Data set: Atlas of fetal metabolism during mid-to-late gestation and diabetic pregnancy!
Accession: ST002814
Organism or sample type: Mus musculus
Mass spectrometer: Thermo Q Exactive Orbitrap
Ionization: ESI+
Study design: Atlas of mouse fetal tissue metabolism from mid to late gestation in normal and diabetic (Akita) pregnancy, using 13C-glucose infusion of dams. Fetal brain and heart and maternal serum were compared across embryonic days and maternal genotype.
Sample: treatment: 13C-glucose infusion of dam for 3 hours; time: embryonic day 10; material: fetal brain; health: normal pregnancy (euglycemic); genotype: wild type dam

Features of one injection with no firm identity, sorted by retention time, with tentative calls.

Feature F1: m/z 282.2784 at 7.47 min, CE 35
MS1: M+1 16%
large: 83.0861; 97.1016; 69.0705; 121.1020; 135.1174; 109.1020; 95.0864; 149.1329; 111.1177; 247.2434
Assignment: C18H36NO+; most likely C18H35NO as [M+H]+. No structure assigned. Class: Fatty Acyls. (p = 0.73).
Fragment ions: 247.2434: C18H31+; 149.1329: C11H17+; 135.1174: C10H15+; 121.1020: C9H13+; 111.1177: C8H15+; 109.1020: C8H13+; 97.1016: C7H13+; 95.0864: C7H11+; 83.0861: C6H11+; 69.0705: C5H9+

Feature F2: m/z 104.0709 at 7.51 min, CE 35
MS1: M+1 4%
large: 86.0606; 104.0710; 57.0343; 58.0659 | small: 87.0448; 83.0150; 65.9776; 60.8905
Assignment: [M+H]+ of C4H9NO2; best candidate, uncertain: 3-aminoisobutanoic acid, CC(CN)C(=O)O. (p = 0.62).
Fragment ions: 104.0710: C4H10NO2+ (precursor); 87.0448: C4H7O2+; 86.0606: C4H8NO+; 58.0659: C3H8N+; 57.0343: C3H5O+
Chance of each structure for C4H9NO2 [M+H]+: 3-aminoisobutanoic acid, CC(CN)C(=O)O, p=0.62; none of these, p=0.38

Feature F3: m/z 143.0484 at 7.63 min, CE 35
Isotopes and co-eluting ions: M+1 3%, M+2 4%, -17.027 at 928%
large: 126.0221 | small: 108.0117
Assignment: Likely Taurine, NCCS(=O)(=O)O (C2H7NO3S, [M+NH4]+). (p = 0.78).
Fragment ions: 126.0221: C2H8NO3S+; 108.0117: C2H6NO2S+
Chance of each structure for C2H7NO3S [M+NH4]+: Taurine, NCCS(=O)(=O)O, p=0.78; none of these, p=0.22

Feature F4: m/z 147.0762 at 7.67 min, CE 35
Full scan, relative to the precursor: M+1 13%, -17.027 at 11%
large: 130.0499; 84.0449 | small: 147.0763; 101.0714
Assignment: Likely Glutamine, NC(=O)CCC(N)C(=O)O (C5H10N2O3, [M+H]+). Class: Carboxylic acids and derivatives. (p = 0.87).
Fragment ions: 147.0763: C5H11N2O3+ (precursor); 130.0499: C5H8NO3+; 101.0714: C4H9N2O+; 84.0449: C4H6NO+
Chance of each structure for C5H10N2O3 [M+H]+: Glutamine, NC(=O)CCC(N)C(=O)O, p=0.87; none of these, p=0.13

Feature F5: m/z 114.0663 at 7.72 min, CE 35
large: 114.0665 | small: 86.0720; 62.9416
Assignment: [M+H]+ of C4H7N3O; best candidate, uncertain: Creatinine, CN1CC(=O)NC1=N. A better scan would help confirm this. (p = 0.59).
Fragment ions: 114.0665: C4H8N3O+ (precursor); 86.0720: C3H8N3+
Chance of each structure: Creatinine, CN1CC(=O)NC1=N as [M+H]+, p=0.59; Creatine, CN(CC(=O)O)C(=N)N as [M+H-H2O]+, p=0.03; none of these, p=0.38

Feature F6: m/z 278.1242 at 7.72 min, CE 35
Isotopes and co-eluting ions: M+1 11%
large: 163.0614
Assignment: Likely Queuine, Nc1nc2[nH]cc(CNC3C=CC(O)C3O)c2c(=O)[nH]1 (C12H15N5O3, [M+H]+). Class: Pyrrolopyrimidines. (p = 0.82).
Fragment ions: 163.0614: C7H7N4O+
Chance of each structure for C12H15N5O3 [M+H]+: Queuine, Nc1nc2[nH]cc(CNC3C=CC(O)C3O)c2c(=O)[nH]1, p=0.82; none of these, p=0.18

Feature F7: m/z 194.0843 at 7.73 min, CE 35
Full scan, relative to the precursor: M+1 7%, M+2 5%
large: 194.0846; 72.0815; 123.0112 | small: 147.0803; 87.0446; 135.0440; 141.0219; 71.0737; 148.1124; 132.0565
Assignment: Best ion formula, uncertain: C7H16NO3S+. (p = 0.77).
Fragment ions: 194.0846: C7H16NO3S+ (precursor); 123.0112: C3H7O3S+; 87.0446: C4H7O2+; 72.0815: C4H10N+

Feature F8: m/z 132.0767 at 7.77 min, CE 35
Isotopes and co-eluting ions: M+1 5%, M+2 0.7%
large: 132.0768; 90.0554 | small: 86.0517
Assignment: Likely Creatine, CN(CC(=O)O)C(=N)N (C4H9N3O2, [M+H]+). Class: Carboxylic acids and derivatives. (p = 0.84).
Fragment ions: 132.0768: C4H10N3O2+ (precursor); 90.0554: C3H8NO2+
Chance of each structure for C4H9N3O2 [M+H]+: Creatine, CN(CC(=O)O)C(=N)N, p=0.84; none of these, p=0.16

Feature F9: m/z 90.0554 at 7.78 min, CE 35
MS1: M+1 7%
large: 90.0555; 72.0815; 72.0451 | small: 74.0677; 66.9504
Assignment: Best ion formula, uncertain: C3H8NO2+. Possibly formed in the source.

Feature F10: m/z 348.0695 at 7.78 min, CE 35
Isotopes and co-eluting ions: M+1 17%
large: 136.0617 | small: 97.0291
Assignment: C10H15N5O7P+; most likely C10H14N5O7P as [M+H]+. No structure assigned. A better scan would help confirm this. (p = 0.72).
Fragment ions: 136.0617: C5H6N5+; 97.0291: C5H5O2+
Chance of each structure for C10H14N5O7P [M+H]+: adenosine 5'-monophosphate, Nc1ncnc2c1ncn2C1OC(COP(=O)(O)O)C(O)C1O, p=0.40; 2'-Adenylic acid, Nc1ncnc2c1ncn2C1OC(CO)C(O)C1OP(=O)(O)O, p=0.07; Alpha-adenosine monophosphate, Nc1ncnc2ncn(C3OC(COP(=O)(O)O)C(O)C3O)c12, p=0.03; none of these, p=0.50

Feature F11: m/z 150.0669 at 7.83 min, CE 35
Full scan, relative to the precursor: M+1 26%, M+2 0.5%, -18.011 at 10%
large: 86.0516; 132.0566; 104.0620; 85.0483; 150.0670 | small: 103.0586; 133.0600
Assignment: Ion formula C5H10NO4+; adduct and structure open. What was isolated is the M+2 isotope of that ion.

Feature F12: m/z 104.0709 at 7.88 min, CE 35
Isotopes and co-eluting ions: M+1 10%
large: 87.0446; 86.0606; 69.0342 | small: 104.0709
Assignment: Likely gamma-Aminobutyric acid, NCCCC(=O)O (C4H9NO2, [M+H]+). (p = 0.75).
Fragment ions: 104.0709: C4H10NO2+ (precursor); 87.0446: C4H7O2+; 86.0606: C4H8NO+; 69.0342: C4H5O+
Chance of each structure for C4H9NO2 [M+H]+: gamma-Aminobutyric acid, NCCCC(=O)O, p=0.75; none of these, p=0.25

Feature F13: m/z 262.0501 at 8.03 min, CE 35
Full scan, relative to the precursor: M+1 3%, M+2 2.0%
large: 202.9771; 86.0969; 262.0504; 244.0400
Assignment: Precursor loses H2O to 244.0400, C3H9N to 202.9771. Tentative formulas, best first: C6H17NO6PS+ (score 0.41, explains 85%); C11H13NNaO3S+ (score 0.09, explains 81%). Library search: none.

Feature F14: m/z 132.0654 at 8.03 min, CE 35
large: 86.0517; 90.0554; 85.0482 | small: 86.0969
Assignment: C5H10NO3+; most likely C5H9NO3 as [M+H]+. No structure assigned. The spectrum may be mixed.

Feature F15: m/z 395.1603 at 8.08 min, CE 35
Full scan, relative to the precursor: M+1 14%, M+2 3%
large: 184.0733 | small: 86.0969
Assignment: Tentative formulas, best first: C14H29N4O5P2+ (score 0.28, explains 100%). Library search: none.

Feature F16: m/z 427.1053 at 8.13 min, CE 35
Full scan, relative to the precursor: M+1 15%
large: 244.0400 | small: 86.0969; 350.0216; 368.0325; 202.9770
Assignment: Low-mass fragments fit 86.0969 C5H12N+. Tentative formulas, best first: C20H19N4O5S+ (score 0.09, explains 96%). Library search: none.

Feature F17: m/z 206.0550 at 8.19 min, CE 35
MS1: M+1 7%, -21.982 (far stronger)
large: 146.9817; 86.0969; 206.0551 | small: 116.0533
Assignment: Likely Phosphocholine, C[N+](C)(C)CCOP(=O)([O-])O (C5H14NO4P, [M+Na]+). Class: Organic phosphoric acids and derivatives. (p = 0.89).
Fragment ions: 206.0551: C5H14NNaO4P+ (precursor); 146.9817: C2H5NaO4P+; 86.0969: C5H12N+
Chance of each structure for C5H14NO4P [M+Na]+: Phosphocholine, C[N+](C)(C)CCOP(=O)([O-])O, p=0.89; none of these, p=0.11

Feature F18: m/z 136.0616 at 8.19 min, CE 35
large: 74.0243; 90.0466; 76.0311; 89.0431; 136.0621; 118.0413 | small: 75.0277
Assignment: Best ion formula, uncertain: C5H6N5+. Some main peaks are unassigned, so the spectrum may be mixed. The spectrum may be mixed.

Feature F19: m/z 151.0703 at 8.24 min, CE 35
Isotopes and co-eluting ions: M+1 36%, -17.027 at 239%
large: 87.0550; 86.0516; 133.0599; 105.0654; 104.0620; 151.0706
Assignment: Precursor loses H2O to 133.0599, CH2O2 to 105.0654, CH2O2 + H2O to 87.0550. Low-mass fragments fit 105.0654 C3H9N2O2+, 87.0550 C3H7N2O+. Formula: undetermined. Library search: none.

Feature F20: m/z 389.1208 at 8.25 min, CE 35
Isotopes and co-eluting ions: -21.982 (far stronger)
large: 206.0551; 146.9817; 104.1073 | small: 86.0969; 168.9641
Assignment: Likely Phosphocholine, C[N+](C)(C)CCOP(=O)([O-])O (C5H14NO4P, [2M+Na]+). Class: Organic phosphoric acids and derivatives. This ion alone may not settle the call. (p = 0.83).
Fragment ions: 206.0551: C5H14NNaO4P+; 104.1073: C5H14NO+ choline; 86.0969: C5H12N+

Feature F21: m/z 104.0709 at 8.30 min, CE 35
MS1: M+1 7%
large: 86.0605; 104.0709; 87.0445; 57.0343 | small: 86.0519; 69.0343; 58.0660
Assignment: Likely gamma-Aminobutyric acid, NCCCC(=O)O (C4H9NO2, [M+H]+). (p = 0.71).
Fragment ions: 104.0709: C4H10NO2+ (precursor); 87.0445: C4H7O2+; 86.0605: C4H8NO+; 69.0343: C4H5O+; 58.0660: C3H8N+; 57.0343: C3H5O+
Chance of each structure for C4H9NO2 [M+H]+: gamma-Aminobutyric acid, NCCCC(=O)O, p=0.71; none of these, p=0.29

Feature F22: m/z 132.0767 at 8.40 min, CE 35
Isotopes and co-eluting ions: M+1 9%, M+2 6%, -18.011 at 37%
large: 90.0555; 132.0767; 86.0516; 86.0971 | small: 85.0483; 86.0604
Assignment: [M+H]+ of C4H9N3O2; best candidate, uncertain: Creatine, CN(CC(=O)O)C(=N)N. Class: Carboxylic acids and derivatives. (p = 0.66).
Fragment ions: 132.0767: C4H10N3O2+ (precursor); 90.0555: C3H8NO2+
Chance of each structure for C4H9N3O2 [M+H]+: Creatine, CN(CC(=O)O)C(=N)N, p=0.66; none of these, p=0.34

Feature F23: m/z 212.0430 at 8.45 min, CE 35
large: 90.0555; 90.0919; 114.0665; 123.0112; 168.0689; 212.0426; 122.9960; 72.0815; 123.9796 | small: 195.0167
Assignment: Likely Phosphocreatine, CN(CC(=O)O)C(=N)NP(=O)(O)O (C4H10N3O5P, [M+H]+). (p = 0.82) The spectrum may be mixed.
Fragment ions: 212.0426: C4H11N3O5P+ (precursor); 195.0167: C4H8N2O5P+; 123.9796: CH3NO4P+; 114.0665: C4H8N3O+; 90.0555: C3H8NO2+; 72.0815: C4H10N+
Chance of each structure for C4H10N3O5P [M+H]+: Phosphocreatine, CN(CC(=O)O)C(=N)NP(=O)(O)O, p=0.82; none of these, p=0.18

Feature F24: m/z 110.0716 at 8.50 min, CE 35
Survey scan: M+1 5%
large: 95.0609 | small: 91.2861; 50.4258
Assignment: Best ion formula, uncertain: C5H8N3+. A better scan would help confirm this.

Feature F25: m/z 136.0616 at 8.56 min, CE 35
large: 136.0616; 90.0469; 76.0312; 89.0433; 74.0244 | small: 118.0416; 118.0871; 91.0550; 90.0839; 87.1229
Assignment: Low-mass fragments fit 74.0244 C2H4NO2+. Formula: undetermined. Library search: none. The spectrum may be mixed.

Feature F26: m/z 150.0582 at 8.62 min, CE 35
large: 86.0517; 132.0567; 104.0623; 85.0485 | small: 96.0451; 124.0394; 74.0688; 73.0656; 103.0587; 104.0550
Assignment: Best ion formula, uncertain: C5H12NO2S+. Some main peaks are unassigned, so the spectrum may be mixed. The spectrum may be mixed.

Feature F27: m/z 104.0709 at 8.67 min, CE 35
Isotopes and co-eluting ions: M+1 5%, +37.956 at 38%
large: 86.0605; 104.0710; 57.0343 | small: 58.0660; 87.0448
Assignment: [M+H]+ of C4H9NO2; best candidate, uncertain: 3-aminoisobutanoic acid, CC(CN)C(=O)O. (p = 0.62).
Fragment ions: 104.0710: C4H10NO2+ (precursor); 87.0448: C4H7O2+; 86.0605: C4H8NO+; 58.0660: C3H8N+; 57.0343: C3H5O+
Chance of each structure for C4H9NO2 [M+H]+: 3-aminoisobutanoic acid, CC(CN)C(=O)O, p=0.62; none of these, p=0.38

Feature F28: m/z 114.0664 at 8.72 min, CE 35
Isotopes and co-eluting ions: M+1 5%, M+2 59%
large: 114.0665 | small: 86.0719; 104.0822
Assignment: [M+H]+ of C4H7N3O; best candidate, uncertain: Creatinine, CN1CC(=O)NC1=N. (p = 0.53).
Fragment ions: 114.0665: C4H8N3O+ (precursor); 86.0719: C3H8N3+
Chance of each structure: Creatinine, CN1CC(=O)NC1=N as [M+H]+, p=0.53; Creatine, CN(CC(=O)O)C(=N)N as [M+H-H2O]+, p=0.12; none of these, p=0.35

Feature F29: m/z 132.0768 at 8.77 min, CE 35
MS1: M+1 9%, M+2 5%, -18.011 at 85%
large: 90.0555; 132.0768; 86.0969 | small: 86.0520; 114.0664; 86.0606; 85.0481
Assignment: [M+H]+ of C4H9N3O2; best candidate, uncertain: Creatine, CN(CC(=O)O)C(=N)N. Class: Carboxylic acids and derivatives. (p = 0.68).
Fragment ions: 132.0768: C4H10N3O2+ (precursor); 114.0664: C4H8N3O+; 90.0555: C3H8NO2+
Chance of each structure for C4H9N3O2 [M+H]+: Creatine, CN(CC(=O)O)C(=N)N, p=0.68; none of these, p=0.32

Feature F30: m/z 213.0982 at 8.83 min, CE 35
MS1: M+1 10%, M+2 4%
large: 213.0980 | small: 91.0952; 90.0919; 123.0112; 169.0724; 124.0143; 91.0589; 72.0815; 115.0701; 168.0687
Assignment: Ion formula C7H18NO4S+; adduct and structure open. What was isolated is the M+1 isotope of that ion.

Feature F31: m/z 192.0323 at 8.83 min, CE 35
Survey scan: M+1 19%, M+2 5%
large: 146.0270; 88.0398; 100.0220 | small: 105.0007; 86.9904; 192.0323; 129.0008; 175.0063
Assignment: [M+H]+ of C6H9NO4S; best candidate, uncertain: 2-methyl-1,3-thiazolidine-2,4-dicarboxylic acid, CC1(C(=O)O)NC(C(=O)O)CS1. Class: Carboxylic acids and derivatives. (p = 0.50).
Fragment ions: 192.0323: C6H10NO4S+ (precursor); 175.0063: C6H7O4S+; 146.0270: C5H8NO2S+; 129.0008: C5H5O2S+; 105.0007: C3H5O2S+; 100.0220: C4H6NS+; 88.0398: C3H6NO2+; 86.9904: C3H3OS+
Chance of each structure for C6H9NO4S [M+H]+: 2-methyl-1,3-thiazolidine-2,4-dicarboxylic acid, CC1(C(=O)O)NC(C(=O)O)CS1, p=0.50; 2-(carboxymethyl)-1,3-thiazolidine-4-carboxylic acid, O=C(O)CC1NC(C(=O)O)CS1, p=0.08; 2-methyl-1,3-thiazolidine-2,5-dicarboxylic acid, CC1(C(=O)O)NCC(C(=O)O)S1, p=0.05; thiomorpholine-3,5-dicarboxylic acid, O=C(O)C1CSCC(C(=O)O)N1, p=0.04; none of these, p=0.33

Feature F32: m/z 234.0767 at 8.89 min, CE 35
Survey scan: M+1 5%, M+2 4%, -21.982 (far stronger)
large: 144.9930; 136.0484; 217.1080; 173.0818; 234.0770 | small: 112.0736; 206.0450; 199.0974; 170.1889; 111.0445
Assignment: [M+Na]+ of C7H17NO4S; best candidate, uncertain: C[N+](C)(CCO)CCCS(=O)(=O)[O-].

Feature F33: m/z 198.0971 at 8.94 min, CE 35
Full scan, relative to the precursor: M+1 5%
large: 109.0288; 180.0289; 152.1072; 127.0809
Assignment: Ion formula C6H16NO6+; adduct and structure open. A better scan would help confirm this.

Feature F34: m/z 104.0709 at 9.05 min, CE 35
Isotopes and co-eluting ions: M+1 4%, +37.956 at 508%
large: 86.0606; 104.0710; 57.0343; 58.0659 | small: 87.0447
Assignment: [M+H]+ of C4H9NO2; best candidate, uncertain: 3-aminoisobutanoic acid, CC(CN)C(=O)O. (p = 0.62).
Fragment ions: 104.0710: C4H10NO2+ (precursor); 87.0447: C4H7O2+; 86.0606: C4H8NO+; 58.0659: C3H8N+; 57.0343: C3H5O+
Chance of each structure for C4H9NO2 [M+H]+: 3-aminoisobutanoic acid, CC(CN)C(=O)O, p=0.62; none of these, p=0.38
